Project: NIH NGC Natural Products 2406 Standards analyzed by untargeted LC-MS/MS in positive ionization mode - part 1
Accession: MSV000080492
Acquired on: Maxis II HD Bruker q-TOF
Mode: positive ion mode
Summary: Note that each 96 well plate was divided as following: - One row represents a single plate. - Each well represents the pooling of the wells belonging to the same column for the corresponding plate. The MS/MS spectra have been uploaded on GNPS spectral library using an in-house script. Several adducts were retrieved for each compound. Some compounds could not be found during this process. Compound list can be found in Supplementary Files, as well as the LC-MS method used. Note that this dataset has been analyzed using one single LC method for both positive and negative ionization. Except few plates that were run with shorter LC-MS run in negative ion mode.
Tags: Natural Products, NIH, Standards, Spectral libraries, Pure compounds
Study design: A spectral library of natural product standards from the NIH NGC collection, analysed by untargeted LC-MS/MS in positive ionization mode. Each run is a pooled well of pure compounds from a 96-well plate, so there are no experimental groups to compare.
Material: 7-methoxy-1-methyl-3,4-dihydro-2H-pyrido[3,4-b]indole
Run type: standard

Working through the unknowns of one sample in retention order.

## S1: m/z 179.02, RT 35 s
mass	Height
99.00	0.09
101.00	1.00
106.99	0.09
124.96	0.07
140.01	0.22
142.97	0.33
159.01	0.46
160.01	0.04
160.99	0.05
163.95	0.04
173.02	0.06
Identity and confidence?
Tentative composition C4H12NaO2S2+. This scan alone may not settle the call.

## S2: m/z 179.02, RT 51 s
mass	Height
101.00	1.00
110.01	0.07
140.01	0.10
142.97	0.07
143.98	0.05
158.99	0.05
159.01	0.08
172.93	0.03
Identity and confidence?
Tentative composition C4H12NaO2S2+. This scan alone may not settle the call.

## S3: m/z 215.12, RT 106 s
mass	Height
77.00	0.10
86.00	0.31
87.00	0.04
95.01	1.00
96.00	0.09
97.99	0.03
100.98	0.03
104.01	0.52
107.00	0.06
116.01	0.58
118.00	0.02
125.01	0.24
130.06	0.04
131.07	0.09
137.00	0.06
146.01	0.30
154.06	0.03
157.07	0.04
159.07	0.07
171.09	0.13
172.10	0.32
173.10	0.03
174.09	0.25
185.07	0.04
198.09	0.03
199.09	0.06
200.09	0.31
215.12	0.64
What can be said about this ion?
Tentative composition C13H15N2O+.
